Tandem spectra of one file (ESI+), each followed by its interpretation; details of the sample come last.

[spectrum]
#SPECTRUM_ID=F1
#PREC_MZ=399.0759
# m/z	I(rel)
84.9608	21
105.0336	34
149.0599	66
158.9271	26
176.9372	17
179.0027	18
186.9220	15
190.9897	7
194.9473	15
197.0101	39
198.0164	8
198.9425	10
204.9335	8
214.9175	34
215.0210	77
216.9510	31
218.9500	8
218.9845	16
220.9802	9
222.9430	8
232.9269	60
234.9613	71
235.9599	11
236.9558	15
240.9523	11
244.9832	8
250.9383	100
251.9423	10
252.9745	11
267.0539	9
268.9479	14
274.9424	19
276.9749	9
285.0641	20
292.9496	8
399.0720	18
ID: Probably not a sample metabolite as such: calcium adduct ion, CaC13H24O9Cl+. RT 0.2 min.

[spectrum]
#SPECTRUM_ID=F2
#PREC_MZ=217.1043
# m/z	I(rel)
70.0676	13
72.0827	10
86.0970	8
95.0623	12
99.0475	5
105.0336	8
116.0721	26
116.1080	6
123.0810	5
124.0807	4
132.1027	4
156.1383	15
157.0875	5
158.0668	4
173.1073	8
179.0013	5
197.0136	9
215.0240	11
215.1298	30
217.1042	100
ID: Low-mass fragments fit 116.0721 C5H10NO2+, 95.0623 C5H7N2+, 86.0970 C5H12N+, 72.0827 C4H10N+. Commonly read as 86.0970 (leucine or isoleucine immonium), though other structures fit. Formula: undetermined. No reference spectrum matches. RT 0.6 min.

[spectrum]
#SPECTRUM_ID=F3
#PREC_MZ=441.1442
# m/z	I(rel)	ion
85.0288	6	C4H5O2+
92.0510	9	C6H6N+
93.0575	3
97.0296	3
98.0350	3
108.0445	40	C6H6NO+
109.0489	4
118.0658	5	C8H8N+
121.0528	8
122.0588	11
124.0390	3
124.0872	59	C6H10N3+
125.0911	4
127.0389	3
134.0589	10
135.0693	3
136.0774	4
145.0499	10
156.0118	30	C6H6NO2S+
160.0760	4
186.0339	20
204.0436	100
205.0448	8
213.1125	5
220.0979	3
233.0775	13
236.0921	5	C12H14NO4+
238.1074	7	C12H16NO4+
254.1015	60
255.1085	9
270.0941	6
279.0892	15
318.0633	27
321.1021	13
322.1055	6
441.1442	92	C18H25N4O7S+ (precursor)
ID: [M+H]+ of C18H24N4O7S, probably Cc1cc(C)nc(NS(=O)(=O)c2ccc(NC3OC(CO)C(O)C(O)C3O)cc2)n1. Likely class: Benzene and substituted derivatives. RT 1.0 min.
Ranked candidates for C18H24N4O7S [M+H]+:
- 0.76 Cc1cc(C)nc(NS(=O)(=O)c2ccc(NC3OC(CO)C(O)C(O)C3O)cc2)n1
- 0.24 something else

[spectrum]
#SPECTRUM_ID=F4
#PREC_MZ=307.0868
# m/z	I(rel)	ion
92.0516	6
93.0354	8	C6H5O+
95.0621	8	C5H7N2+
96.0701	13
105.0352	8	C7H5O+
105.0697	5	C8H9+
107.0610	4	C6H7N2+
108.0460	20	C6H6NO+ (C7H9N3O2S lost)
120.0450	44	C7H6NO+ (C6H9N3O2S lost)
121.0495	6
122.0736	13
123.0805	76	C8H11O+ (C5H4N4O2S lost)
124.0874	100	C6H10N3+ (C7H5NO3S lost)
125.0908	6
136.0396	32	C7H6NO2+ (C6H9N3OS lost)
137.0503	4
138.0558	7	C7H8NO2+ (C6H7N3OS lost)
148.0506	64	C7H6N3O+ (C6H9NO2S lost)
149.0541	4
151.0753	17	C9H11O2+ (C4H4N4OS lost)
152.0784	5
179.0703	9	C10H11O3+ (C3H4N4S lost)
184.0070	45	C7H6NO3S+ (C6H9N3 lost)
186.0330	17	C6H8N3O2S+ (C7H7NO lost)
191.0729	4
204.0425	61
205.0453	5
213.1143	16	C12H13N4+ (CH2O3S lost)
217.0740	5
233.0733	4
241.1089	49	C13H13N4O+ (H2O2S lost)
242.1096	5
243.0560	4
261.0663	5
305.1401	5
307.0867	76	C13H15N4O3S+ (precursor)
ID: [M+H]+ of C13H14N4O3S, probably Cc1cc(C)nc(NS(=O)(=O)c2ccc(NC=O)cc2)n1. Likely class: Benzene and substituted derivatives. RT 2.7 min.
Ranked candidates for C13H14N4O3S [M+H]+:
- 0.71 Cc1cc(C)nc(NS(=O)(=O)c2ccc(NC=O)cc2)n1
- 0.29 something else

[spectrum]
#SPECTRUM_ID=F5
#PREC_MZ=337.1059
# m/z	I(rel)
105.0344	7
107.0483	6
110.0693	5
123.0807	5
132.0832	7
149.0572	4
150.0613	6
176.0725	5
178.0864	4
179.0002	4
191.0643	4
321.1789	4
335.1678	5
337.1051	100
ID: Tentative composition C18H18NaO5+. A better scan would help confirm this. RT 2.7 min.

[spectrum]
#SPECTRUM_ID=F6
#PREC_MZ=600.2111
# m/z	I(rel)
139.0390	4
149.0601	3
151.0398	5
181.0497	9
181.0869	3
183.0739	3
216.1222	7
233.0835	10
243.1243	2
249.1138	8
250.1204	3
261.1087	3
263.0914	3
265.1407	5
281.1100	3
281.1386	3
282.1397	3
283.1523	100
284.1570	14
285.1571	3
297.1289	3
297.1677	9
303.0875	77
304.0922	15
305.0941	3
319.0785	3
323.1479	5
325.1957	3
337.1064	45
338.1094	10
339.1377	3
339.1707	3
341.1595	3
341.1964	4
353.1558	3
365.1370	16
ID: Candidate ion formulas, none certain: C30H34NO12+ (97% of fragment height). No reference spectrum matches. RT 2.9 min.

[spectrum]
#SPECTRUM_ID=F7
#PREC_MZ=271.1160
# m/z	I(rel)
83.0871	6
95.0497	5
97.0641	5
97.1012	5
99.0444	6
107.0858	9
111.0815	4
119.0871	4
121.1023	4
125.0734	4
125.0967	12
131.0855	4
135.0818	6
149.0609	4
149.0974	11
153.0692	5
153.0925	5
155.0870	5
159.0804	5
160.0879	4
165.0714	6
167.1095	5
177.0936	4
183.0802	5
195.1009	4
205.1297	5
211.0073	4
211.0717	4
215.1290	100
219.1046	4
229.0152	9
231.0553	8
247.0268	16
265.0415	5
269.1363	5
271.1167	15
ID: Low-mass fragments fit 83.0871 C6H11+. Candidate ion formulas, none certain: C13H19O6+ (72% of fragment height). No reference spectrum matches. RT 3.0 min.

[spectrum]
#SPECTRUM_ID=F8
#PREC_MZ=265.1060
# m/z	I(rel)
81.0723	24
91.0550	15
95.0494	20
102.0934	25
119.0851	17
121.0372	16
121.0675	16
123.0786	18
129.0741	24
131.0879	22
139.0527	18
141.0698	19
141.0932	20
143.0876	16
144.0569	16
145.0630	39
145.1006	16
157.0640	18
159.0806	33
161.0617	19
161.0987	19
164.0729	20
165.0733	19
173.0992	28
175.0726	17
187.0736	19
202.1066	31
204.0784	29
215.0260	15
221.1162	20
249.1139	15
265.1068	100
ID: Tentative composition C14H17O5+. A better scan would help confirm this. RT 3.2 min.

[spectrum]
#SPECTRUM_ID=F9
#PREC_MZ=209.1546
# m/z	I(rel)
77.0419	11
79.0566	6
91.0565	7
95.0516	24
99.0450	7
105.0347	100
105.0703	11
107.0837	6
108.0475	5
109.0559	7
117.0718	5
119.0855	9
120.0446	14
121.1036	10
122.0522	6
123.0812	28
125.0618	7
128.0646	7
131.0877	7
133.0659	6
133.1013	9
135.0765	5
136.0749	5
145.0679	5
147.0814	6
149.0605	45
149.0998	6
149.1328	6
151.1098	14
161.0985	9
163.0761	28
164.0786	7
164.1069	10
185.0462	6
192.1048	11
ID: Tentative composition C13H21O2+. Some main peaks are unassigned, so the spectrum may be mixed. RT 3.4 min.

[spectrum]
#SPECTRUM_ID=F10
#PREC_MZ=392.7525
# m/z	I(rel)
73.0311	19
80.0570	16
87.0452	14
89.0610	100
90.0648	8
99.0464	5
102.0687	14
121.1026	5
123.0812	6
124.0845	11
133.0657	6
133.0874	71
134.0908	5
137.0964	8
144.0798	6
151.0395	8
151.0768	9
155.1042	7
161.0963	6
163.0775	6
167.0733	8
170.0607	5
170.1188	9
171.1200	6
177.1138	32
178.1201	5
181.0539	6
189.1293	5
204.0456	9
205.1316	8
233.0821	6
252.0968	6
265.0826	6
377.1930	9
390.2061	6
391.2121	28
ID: Low-mass fragments fit 121.1026 C9H13+, 99.0464 C5H7O2+, 89.0610 C4H9O2+, 87.0452 C4H7O2+. Commonly read as 89.0610 (polyethylene glycol unit), though other structures fit. Formula: undetermined. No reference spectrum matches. RT 3.7 min.

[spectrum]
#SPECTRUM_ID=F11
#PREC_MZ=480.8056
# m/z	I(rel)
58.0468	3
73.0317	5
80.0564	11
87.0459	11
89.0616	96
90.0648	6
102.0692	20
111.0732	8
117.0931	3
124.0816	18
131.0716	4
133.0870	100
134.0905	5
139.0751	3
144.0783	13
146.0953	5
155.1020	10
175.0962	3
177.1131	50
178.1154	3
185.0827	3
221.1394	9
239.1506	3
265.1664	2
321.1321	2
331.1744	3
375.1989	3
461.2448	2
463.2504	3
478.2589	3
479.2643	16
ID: Low-mass fragments fit 89.0616 C4H9O2+, 87.0459 C4H7O2+. Commonly read as 89.0616 (polyethylene glycol unit), though other structures fit. Formula: undetermined. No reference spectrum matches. RT 3.9 min.

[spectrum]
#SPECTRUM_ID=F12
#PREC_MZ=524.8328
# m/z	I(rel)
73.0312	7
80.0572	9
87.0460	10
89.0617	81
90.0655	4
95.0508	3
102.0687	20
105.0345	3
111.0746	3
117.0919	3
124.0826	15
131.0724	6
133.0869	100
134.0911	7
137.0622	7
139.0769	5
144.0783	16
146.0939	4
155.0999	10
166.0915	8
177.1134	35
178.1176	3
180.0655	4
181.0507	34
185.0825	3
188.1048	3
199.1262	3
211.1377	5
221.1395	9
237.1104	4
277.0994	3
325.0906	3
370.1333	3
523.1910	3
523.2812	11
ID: Low-mass fragments fit 89.0617 C4H9O2+, 87.0460 C4H7O2+. Commonly read as 89.0617 (polyethylene glycol unit), though other structures fit. Formula: undetermined. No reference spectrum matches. RT 4.0 min.

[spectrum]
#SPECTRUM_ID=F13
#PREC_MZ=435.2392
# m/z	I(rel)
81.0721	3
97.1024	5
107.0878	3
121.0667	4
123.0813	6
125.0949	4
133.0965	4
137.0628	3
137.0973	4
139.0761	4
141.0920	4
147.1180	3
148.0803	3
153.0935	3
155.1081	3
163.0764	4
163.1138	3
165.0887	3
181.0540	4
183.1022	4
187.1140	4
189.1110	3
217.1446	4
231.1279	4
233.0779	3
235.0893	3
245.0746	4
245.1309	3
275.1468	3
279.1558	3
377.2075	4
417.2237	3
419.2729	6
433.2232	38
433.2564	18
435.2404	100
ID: Low-mass fragments fit 147.1180 C11H15+, 107.0878 C8H11+, 97.1024 C7H13+, 81.0721 C6H9+. Formula: undetermined. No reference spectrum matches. RT 4.4 min.

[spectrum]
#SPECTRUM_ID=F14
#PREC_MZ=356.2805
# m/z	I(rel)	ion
81.0717	17	C6H9+
83.0882	5
84.0834	9
91.0545	5	C7H7+
95.0855	7	C7H11+
105.0339	27	C7H5O+
105.0697	6	C8H9+
107.0870	6	C8H11+
109.0656	5	C7H9O+
109.1014	8	C8H13+
121.1013	9	C9H13+
123.0784	7
123.1169	48	C9H15+
131.0851	11	C10H11+
133.0660	5	C9H9O+
133.1019	13	C10H13+
135.0810	5	C9H11O+
137.0584	5	C8H9O2+
137.0958	6	C9H13O+
139.1128	8	C9H15O+
140.1449	17	C9H18N+
142.0761	7
147.0803	8	C10H11O+
149.0948	5
157.1007	7	C12H13+ (C8H25NO4 lost)
163.0768	23	C10H11O2+ (C10H27NO2 lost)
167.1060	6	C10H15O2+ (C10H23NO2 lost)
172.1692	26	C10H22NO+ (C10H16O3 lost)
175.1111	20	C12H15O+ (C8H23NO3 lost)
179.1062	6	C11H15O2+ (C9H23NO2 lost)
184.1320	5	C10H18NO2+ (C10H20O2 lost)
217.1434	11	C11H21O4+ (C9H17N lost)
235.1322	24
236.1328	6
354.2348	7
356.2805	100	C20H38NO4+ (precursor)
ID: Tentative composition C20H38NO4+. RT 4.8 min.

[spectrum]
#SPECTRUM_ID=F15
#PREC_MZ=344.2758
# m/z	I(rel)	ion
81.0717	7	C6H9+
85.0285	51	C4H5O2+
93.0688	3
95.0497	4
95.0842	6	C7H11+
105.0334	90	C7H5O+
105.0685	4	C8H9+
106.0366	11
107.0854	3
121.0989	7
125.0953	8	C8H13O+
127.1103	3
133.0279	3
133.1003	5	C10H13+
135.1167	4
143.0690	3
144.1010	11	C7H14NO2+
145.1007	3
147.1154	11
149.0563	10
149.0946	8
155.1071	3
157.0989	3
163.0737	100
163.1451	3
164.0773	13
165.1283	7	C11H17O+ (C8H21NO3 lost)
183.1721	4
227.1213	3
229.1385	7
245.0610	3
247.0840	3
261.0632	3
285.2020	7
301.0937	6
344.2768	27
ID: Tentative composition C19H38NO4+. A better scan would help confirm this. RT 5.7 min.

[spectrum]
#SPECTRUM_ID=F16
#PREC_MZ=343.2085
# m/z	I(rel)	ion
81.0704	7	C6H9+
91.0532	5	C7H7+
93.0699	5	C7H9+
95.0496	4
95.0854	28	C7H11+
96.0889	4
97.1020	6	C7H13+
105.0334	87	C7H5O+
106.0363	9
107.0855	10	C8H11+
109.1001	30	C8H13+
119.0842	12	C9H11+
121.0624	4
121.1006	4	C9H13+
123.0788	10
125.0938	5
135.0406	4
135.1158	4
136.9194	6
137.0939	26
145.1005	4	C11H13+ (C7H18O6 lost)
147.0780	5
149.0582	16
150.9826	4
154.9289	5
155.1056	18	C9H15O2+ (C9H16O4 lost)
163.0732	100
163.1102	4
164.0768	8
165.0828	6
171.0980	4
183.0986	4
189.1094	7
190.9478	4
238.9947	4
325.1965	4
ID: C18H31O6+; most likely C18H30O6 as [M+H]+. No structure assigned. RT 6.0 min.

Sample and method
Organism or sample type: Homo sapiens
Mass spectrometer: maXis
Preparation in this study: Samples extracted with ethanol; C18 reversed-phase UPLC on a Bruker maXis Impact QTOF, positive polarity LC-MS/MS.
Clinical group: healthy late preterm infant
Material: oral cavity swab
Method: C18 RP-UPLC maXis Impact positive mode
Accession: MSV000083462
